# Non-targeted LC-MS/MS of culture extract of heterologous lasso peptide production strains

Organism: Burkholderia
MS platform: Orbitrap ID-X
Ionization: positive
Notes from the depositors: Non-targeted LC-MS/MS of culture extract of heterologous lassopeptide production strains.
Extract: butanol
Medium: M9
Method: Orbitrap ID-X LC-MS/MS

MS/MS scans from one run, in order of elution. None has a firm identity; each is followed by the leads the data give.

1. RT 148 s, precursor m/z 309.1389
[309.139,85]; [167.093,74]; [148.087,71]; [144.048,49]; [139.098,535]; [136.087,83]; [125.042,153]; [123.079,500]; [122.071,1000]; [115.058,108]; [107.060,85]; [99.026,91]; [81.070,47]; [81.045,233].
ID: Fragments with one fitting formula: 167.093 C7H11N4O+, 148.087 C8H10N3+, 139.098 C6H11N4+, 136.087 C7H10N3+, 122.071 C6H8N3+, 107.060 C6H7N2+, 81.045 C4H5N2+. Tentative formulas, best first: C14H21N4O2S+ (95% of fragment height).

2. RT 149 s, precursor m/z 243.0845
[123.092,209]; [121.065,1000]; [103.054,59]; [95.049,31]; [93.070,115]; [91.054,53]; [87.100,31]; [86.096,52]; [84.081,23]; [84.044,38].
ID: Tentative formulas, best first: C15H15OS+ (55% of fragment height); C9H16NaO6+ (55% of fragment height). Under C15H15OS+: peaks explained: 121.065 C8H9O+, 103.054 C8H7+, 93.070 C7H9+, 91.054 C7H7+.

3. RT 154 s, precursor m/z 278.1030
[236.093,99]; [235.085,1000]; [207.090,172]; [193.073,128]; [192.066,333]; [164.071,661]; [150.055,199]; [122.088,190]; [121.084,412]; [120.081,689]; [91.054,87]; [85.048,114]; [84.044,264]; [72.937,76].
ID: Likely formula C14H15NO5 ([M+H]+, ion C14H16NO5+).
Fragment ions: m/z 207.090 C11H13NO3+• | m/z 193.073 C10H11NO3+• | m/z 192.066 C10H10NO3+ loss of C4H6O2 | m/z 164.071 C9H10NO2+ | m/z 150.055 C8H8NO2+ | m/z 120.081 C8H10N+ | m/z 91.054 C7H7+ | m/z 84.044 C4H6NO+

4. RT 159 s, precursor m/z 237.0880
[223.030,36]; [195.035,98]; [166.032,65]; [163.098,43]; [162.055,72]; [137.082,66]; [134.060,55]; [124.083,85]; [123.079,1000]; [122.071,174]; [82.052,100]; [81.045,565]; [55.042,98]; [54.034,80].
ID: Fragments with one fitting formula: 81.045 C4H5N2+, 54.034 C3H4N+.

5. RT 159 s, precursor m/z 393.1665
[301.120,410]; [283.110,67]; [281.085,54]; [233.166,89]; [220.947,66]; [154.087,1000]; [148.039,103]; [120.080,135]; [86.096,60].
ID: Fragments with one fitting formula: 154.087 C8H12NO2+, 120.080 C8H10N+, 86.096 C5H12N+.

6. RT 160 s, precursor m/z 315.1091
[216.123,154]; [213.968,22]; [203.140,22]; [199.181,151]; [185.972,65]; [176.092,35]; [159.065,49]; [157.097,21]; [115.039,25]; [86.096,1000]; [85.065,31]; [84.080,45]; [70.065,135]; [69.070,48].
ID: Fragments with one fitting formula: 86.096 C5H12N+, 70.065 C4H8N+. Commonly read as 86.096 (leucine or isoleucine immonium), though other structures fit. Tentative formulas, best first: C15H15N4O4+ (56% of fragment height).

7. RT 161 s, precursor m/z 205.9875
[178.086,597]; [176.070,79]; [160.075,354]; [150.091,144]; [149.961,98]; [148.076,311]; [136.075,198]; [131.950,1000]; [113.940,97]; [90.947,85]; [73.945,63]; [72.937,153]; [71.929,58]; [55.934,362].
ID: Unknown.

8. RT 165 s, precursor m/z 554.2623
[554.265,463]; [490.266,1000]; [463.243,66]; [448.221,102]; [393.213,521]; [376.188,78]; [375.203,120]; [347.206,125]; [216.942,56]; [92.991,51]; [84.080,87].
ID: Fragments with one fitting formula: 84.080 C5H10N+.

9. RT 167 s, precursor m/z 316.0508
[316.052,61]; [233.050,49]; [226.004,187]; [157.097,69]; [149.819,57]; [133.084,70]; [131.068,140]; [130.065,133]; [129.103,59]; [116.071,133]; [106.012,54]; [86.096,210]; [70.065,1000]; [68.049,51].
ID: Fragments with one fitting formula: 130.065 C9H8N+, 86.096 C5H12N+, 70.065 C4H8N+, 68.049 C4H6N+. Commonly read as 86.096 (leucine or isoleucine immonium), 70.065 (proline immonium), though other structures fit.

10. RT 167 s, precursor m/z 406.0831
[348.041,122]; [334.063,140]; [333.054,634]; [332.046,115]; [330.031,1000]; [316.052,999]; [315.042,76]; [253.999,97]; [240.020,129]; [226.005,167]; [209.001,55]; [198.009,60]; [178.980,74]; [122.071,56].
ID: Fragments with one fitting formula: 122.071 C6H8N3+. Tentative formulas, best first: C16H16N5O6S+ (100% of fragment height).

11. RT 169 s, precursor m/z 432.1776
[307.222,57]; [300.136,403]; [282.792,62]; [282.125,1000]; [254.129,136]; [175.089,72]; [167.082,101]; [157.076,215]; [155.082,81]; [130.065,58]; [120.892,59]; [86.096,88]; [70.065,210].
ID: Best ion formula, uncertain: C21H26N3O7+.
Fragment ions: m/z 300.136 C18H20O4+• | m/z 282.125 C18H18O3+• | m/z 254.129 C15H16N3O+ | m/z 167.082 C8H11N2O2+ | m/z 157.076 C10H9N2+ | m/z 155.082 C7H11N2O2+ | m/z 130.065 C9H8N+ | m/z 86.096 C5H12N+ | m/z 70.065 C4H8N+

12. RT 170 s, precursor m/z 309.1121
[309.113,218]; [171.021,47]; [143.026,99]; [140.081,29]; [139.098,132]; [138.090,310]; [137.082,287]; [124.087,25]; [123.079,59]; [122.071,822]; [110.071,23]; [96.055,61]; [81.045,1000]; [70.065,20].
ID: Fragments with one fitting formula: 139.098 C6H11N4+, 137.082 C6H9N4+, 122.071 C6H8N3+, 96.055 C4H6N3+, 81.045 C4H5N2+. Tentative formulas, best first: C14H18ClN4O2+ (97% of fragment height).

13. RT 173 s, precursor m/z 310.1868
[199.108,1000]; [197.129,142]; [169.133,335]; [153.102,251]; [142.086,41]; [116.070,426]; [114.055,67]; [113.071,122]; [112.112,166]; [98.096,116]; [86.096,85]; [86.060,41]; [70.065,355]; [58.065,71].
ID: Fragments with one fitting formula: 169.133 C9H17N2O+, 153.102 C8H13N2O+, 116.070 C5H10NO2+, 113.071 C5H9N2O+, 112.112 C7H14N+, 98.096 C6H12N+, 86.096 C5H12N+, 70.065 C4H8N+, 58.065 C3H8N+. Commonly read as 70.065 (proline immonium), though other structures fit.

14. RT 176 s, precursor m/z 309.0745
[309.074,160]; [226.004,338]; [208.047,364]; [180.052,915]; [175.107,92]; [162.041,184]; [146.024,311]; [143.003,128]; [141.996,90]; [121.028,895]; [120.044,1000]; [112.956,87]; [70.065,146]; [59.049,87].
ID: Fragments with one fitting formula: 162.041 C6H4N5O+, 70.065 C4H8N+, 59.049 C3H7O+.

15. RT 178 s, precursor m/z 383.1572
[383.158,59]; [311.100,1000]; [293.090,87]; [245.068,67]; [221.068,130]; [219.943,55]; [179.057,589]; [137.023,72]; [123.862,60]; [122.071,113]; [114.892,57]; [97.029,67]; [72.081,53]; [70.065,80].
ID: Fragments with one fitting formula: 122.071 C6H8N3+, 72.081 C4H10N+, 70.065 C4H8N+. Tentative formulas, best first: C16H23N4O7+ (80% of fragment height).

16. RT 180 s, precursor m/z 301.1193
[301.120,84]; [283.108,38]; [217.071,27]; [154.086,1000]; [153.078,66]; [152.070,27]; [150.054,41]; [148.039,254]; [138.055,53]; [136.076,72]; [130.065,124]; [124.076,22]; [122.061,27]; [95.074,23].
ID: Best ion formula, uncertain: C16H17N2O4+. A better scan would help confirm this.
Fragment ions: m/z 301.120 C16H17N2O4+ (precursor) | m/z 154.086 C8H12NO2+ | m/z 150.054 C8H8NO2+ | m/z 148.039 C8H6NO2+ | m/z 138.055 C7H8NO2+ | m/z 136.076 C8H10NO+ | m/z 130.065 C9H8N+

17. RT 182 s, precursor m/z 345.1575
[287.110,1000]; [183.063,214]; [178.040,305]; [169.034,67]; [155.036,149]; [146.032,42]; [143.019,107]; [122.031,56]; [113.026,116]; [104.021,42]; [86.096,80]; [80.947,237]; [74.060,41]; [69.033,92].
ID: Fragments with one fitting formula: 86.096 C5H12N+, 69.033 C4H5O+.

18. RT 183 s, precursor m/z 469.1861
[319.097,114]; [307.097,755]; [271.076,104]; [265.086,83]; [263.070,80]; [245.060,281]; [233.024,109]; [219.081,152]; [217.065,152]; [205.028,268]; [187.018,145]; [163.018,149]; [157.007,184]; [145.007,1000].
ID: Tentative formulas, best first: C18H33N2O10S+ (96% of fragment height).

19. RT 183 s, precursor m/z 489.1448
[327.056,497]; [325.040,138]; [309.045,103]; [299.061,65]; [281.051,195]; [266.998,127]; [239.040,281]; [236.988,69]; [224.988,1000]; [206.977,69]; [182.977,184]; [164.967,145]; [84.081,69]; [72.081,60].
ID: Fragments with one fitting formula: 84.081 C5H10N+, 72.081 C4H10N+.

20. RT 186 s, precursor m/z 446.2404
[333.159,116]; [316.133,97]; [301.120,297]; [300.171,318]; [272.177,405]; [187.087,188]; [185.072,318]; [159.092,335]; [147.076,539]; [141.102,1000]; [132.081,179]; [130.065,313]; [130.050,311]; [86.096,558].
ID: Tentatively CC(C)CC(N)C(=O)NC(Cc1c[nH]c2ccccc12)C(=O)NC(CCC(N)=O)C(=O)O or a related isomer (C22H31N5O5, [M+H]+). Likely class: Polypeptides.
Fragment ions: m/z 333.159 C21H21N2O2+ | m/z 301.120 C19H15N3O+• | m/z 300.171 C17H22N3O2+ | m/z 272.177 C18H24O2+• | m/z 187.087 C11H11N2O+ | m/z 185.072 C11H9N2O+ | m/z 159.092 C10H11N2+ | m/z 147.076 C5H11N2O3+ | m/z 141.102 C7H13N2O+ | m/z 132.081 C9H10N+ | m/z 130.065 C9H8N+ | m/z 130.050 C5H8NO3+ | m/z 86.096 C5H12N+
Structure candidates for C22H31N5O5 [M+H]+, most likely first: 18% CC(C)CC(N)C(=O)NC(Cc1c[nH]c2ccccc12)C(=O)NC(CCC(N)=O)C(=O)O | 82% none of these

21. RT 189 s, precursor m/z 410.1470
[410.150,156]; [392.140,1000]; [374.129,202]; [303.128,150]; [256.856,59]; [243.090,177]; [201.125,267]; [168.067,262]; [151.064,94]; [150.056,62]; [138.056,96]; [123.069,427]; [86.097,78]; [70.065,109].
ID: Fragments with one fitting formula: 86.097 C5H12N+, 70.065 C4H8N+.

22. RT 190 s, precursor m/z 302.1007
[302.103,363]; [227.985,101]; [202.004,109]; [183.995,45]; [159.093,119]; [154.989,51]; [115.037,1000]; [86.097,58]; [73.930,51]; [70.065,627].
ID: Best ion formula, uncertain: C14H17NNaO5+.
Fragment ions: m/z 302.103 C14H17NNaO5+ (precursor) | m/z 115.037 C3H8NaO3+ | m/z 86.097 C5H12N+ | m/z 70.065 C4H8N+

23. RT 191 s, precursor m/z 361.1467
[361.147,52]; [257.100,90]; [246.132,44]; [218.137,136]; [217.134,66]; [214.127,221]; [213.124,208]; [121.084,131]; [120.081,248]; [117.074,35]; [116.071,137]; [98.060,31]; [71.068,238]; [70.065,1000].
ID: Fragments with one fitting formula: 120.081 C8H10N+, 116.071 C5H10NO2+, 70.065 C4H8N+. Commonly read as 120.081 (phenylalanine immonium), 70.065 (proline immonium), though other structures fit.

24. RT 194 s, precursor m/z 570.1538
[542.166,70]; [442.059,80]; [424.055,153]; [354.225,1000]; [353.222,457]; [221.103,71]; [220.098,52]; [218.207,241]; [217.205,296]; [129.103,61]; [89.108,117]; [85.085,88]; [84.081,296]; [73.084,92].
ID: Fragments with one fitting formula: 129.103 C6H13N2O+, 89.108 C4H13N2+, 84.081 C5H10N+. Commonly read as 84.081 (lysine or pipecolate immonium), though other structures fit.

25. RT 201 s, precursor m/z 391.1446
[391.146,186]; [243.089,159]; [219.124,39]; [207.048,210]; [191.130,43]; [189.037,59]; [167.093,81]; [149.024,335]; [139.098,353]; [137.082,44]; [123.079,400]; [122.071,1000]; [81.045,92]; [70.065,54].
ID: Fragments with one fitting formula: 167.093 C7H11N4O+, 139.098 C6H11N4+, 122.071 C6H8N3+, 81.045 C4H5N2+, 70.065 C4H8N+. Tentative formulas, best first: C18H23N4O4S+ (97% of fragment height).

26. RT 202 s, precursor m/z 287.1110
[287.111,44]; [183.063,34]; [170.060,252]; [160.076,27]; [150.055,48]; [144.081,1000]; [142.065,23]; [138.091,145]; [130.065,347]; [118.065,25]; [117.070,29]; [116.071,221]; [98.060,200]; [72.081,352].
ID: Fragments with one fitting formula: 138.091 C8H12NO+, 130.065 C9H8N+, 116.071 C5H10NO2+, 98.060 C5H8NO+, 72.081 C4H10N+. Commonly read as 130.065 (indole methylene), though other structures fit.

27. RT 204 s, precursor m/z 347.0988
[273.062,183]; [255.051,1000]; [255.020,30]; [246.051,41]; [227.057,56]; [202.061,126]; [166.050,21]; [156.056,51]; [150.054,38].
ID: Fragments with one fitting formula: 156.056 C9H6N3+. Tentative formulas, best first: C15H15N4O6+ (87% of fragment height).

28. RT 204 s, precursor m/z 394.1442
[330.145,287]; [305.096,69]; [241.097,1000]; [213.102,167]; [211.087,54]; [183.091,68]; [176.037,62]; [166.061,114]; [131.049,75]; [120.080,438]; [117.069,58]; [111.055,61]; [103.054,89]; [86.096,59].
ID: Best ion formula, uncertain: C18H24N3O5S+.
Fragment ions: m/z 330.145 C17H20N3O4+ loss of CH4OS | m/z 305.096 C15H17N2O3S+ loss of C3H7NO2 | m/z 241.097 C14H13N2O2+ | m/z 213.102 C13H13N2O+ | m/z 211.087 C13H11N2O+ | m/z 183.091 C12H11N2+ | m/z 176.037 C6H10NO3S+ | m/z 166.061 C7H8N3O2+ | m/z 131.049 C9H7O+ | m/z 120.080 C8H10N+ | m/z 117.069 C9H9+ | m/z 111.055 C5H7N2O+ | m/z 103.054 C8H7+ | m/z 86.096 C5H12N+

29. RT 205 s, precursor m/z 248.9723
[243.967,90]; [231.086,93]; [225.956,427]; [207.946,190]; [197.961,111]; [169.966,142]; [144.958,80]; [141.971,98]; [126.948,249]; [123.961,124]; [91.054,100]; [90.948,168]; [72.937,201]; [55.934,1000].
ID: Reads as inorganic or metal-containing ion.
